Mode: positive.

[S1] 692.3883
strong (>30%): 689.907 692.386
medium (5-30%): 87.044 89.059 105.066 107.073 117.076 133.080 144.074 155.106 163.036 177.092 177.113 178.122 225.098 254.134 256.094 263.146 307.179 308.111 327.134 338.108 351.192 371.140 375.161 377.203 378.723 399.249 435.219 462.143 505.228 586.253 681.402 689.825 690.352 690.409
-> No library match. No confident formula. Low-mass fragments fit 105.066 C3H9N2O2+, 89.059 C4H9O2+, 87.044 C4H7O2+. Commonly read as 89.059 (polyethylene glycol unit), though other structures fit. RT 3.6 min.

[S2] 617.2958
strong (>30%): 139.074 [C8H11O2+] 301.129 [C14H21O7+]
medium (5-30%): 107.047 121.063 140.078 157.084 187.111 [C13H15O+] 281.153 [C19H21O2+] 299.162 [C19H23O3+] 302.131
weak (<5%): 93.068 94.069 133.064 158.088 303.116 317.173 [C19H25O4+] 337.106 [C20H17O5+] 337.203 599.299
-> Tentative composition C33H45O11+. (p = 0.71). RT 3.6 min.

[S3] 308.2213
strong (>30%): 308.220 [C18H30NO3+ precursor]
medium (5-30%): 136.077 179.131 [C11H17NO+•] 192.138 [C12H18NO+] 262.212 290.210 [C18H28NO2+ (H2O lost)] 291.212
weak (<5%): 83.044 96.887 105.034 [C7H5O+] 107.049 [C7H7O+] 116.979 119.051 122.063 134.064 139.032 148.074 167.008 178.123 [C11H16NO+] 187.110 193.143 194.095 207.137 [C13H19O2+] 208.076 211.096 213.993 223.067 241.076 246.138 255.086 257.139 263.218 268.112 273.189 289.182 291.165
-> C18H30NO3+; most likely C18H29NO3 as [M+H]+. No structure assigned. (p = 0.81). RT 3.6 min.
Chance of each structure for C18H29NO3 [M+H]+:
O=C(O)CC1(CN2CC3(CCCCC3)CC2=O)CCCCC1 31%
not listed 69%

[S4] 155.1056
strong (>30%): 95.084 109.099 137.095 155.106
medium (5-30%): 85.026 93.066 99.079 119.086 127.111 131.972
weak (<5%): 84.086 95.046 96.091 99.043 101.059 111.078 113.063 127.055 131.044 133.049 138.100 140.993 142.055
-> Tentative composition C9H15O2+. This scan alone may not settle the call. RT 3.6 min.

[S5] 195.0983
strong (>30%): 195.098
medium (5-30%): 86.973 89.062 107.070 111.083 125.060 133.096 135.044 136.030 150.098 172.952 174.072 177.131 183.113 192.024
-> Tentative composition C9H16NaO3+. This scan alone may not settle the call. RT 3.6 min.

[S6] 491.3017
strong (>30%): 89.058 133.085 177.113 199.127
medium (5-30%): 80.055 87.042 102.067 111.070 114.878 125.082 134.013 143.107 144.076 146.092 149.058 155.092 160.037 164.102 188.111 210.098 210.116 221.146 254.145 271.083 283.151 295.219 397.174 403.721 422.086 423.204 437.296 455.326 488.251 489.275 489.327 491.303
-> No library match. No confident formula. Low-mass fragments fit 155.092 C6H11N4O+, 146.092 C5H12N3O2+, 144.076 C5H10N3O2+, 143.107 C8H15O2+, 125.082 C5H9N4+. RT 3.6 min.

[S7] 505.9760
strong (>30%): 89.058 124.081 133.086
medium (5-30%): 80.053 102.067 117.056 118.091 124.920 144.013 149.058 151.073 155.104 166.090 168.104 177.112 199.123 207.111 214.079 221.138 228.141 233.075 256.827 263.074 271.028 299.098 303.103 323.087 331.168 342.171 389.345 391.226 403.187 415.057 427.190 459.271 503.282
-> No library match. No confident formula. Low-mass fragments fit 133.086 C6H13O3+. Commonly read as 133.086 (polyethylene glycol unit), though other structures fit. RT 3.7 min.

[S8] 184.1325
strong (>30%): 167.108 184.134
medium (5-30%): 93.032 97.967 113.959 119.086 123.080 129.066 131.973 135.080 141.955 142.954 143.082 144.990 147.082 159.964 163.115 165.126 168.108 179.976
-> Composition C10H18NO2+; not identified further. This scan alone may not settle the call. RT 3.7 min.

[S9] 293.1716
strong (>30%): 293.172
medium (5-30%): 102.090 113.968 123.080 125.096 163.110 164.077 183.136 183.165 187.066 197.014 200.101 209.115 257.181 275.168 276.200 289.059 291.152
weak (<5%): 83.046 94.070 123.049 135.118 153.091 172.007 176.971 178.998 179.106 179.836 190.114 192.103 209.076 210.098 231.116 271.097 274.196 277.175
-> Tentative composition C15H26NaO4+. This scan alone may not settle the call. RT 3.7 min.

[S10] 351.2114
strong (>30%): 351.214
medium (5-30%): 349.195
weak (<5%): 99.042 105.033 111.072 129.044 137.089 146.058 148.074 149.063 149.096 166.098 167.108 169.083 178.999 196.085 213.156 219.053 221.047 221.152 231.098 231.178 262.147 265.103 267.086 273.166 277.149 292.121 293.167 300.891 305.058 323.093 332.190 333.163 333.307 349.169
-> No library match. No confident formula. Low-mass fragments fit 149.096 C10H13O+, 129.044 C8H5N2+. RT 3.7 min.

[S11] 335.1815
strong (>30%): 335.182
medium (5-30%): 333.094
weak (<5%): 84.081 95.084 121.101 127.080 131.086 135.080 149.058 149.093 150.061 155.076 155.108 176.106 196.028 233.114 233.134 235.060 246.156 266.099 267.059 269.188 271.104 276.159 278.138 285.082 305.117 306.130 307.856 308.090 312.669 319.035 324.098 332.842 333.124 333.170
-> Tentative composition C17H28NaO5+. Another ion of the same compound would help confirm this. RT 3.7 min.

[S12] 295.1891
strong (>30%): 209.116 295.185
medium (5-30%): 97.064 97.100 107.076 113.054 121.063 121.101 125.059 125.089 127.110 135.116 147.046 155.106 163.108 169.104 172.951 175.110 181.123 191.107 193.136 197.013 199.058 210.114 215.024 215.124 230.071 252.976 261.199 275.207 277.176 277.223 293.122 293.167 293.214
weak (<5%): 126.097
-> Composition C17H27O4+; not identified further. This scan alone may not settle the call. RT 3.7 min.

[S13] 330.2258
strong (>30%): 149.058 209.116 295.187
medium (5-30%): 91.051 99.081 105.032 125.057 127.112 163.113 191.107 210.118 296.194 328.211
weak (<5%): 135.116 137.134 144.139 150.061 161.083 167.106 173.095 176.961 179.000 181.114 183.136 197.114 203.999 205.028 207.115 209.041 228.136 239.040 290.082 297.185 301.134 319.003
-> Tentative composition C17H32NO5+. This scan alone may not settle the call. RT 3.7 min.

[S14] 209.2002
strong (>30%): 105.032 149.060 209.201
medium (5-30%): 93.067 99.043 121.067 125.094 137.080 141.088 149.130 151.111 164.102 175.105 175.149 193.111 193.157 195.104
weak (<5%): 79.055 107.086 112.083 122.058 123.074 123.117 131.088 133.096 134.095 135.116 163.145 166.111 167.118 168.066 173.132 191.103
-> Tentative composition C13H25N2+. This scan alone may not settle the call. RT 3.7 min.

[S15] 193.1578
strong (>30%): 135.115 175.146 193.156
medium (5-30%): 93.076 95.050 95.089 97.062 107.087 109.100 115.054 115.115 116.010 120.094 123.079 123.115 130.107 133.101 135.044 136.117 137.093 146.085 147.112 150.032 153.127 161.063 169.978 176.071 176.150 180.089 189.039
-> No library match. No confident formula. Precursor loses H2O to 175.146. Low-mass fragments fit 133.101 C10H13+. RT 3.7 min.

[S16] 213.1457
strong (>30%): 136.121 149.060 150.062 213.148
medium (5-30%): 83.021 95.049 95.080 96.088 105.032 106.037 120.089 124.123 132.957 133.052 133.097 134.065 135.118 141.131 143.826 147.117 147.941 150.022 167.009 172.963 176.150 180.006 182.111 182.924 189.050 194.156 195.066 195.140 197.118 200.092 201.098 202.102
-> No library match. No confident formula. RT 3.7 min.

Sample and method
Organism or sample type: Homo sapiens
Instrument: maXis
Sample metadata: material: feces
Project: Danone fermentation study
Tags: fecal, fermentation, fermented foods
MassIVE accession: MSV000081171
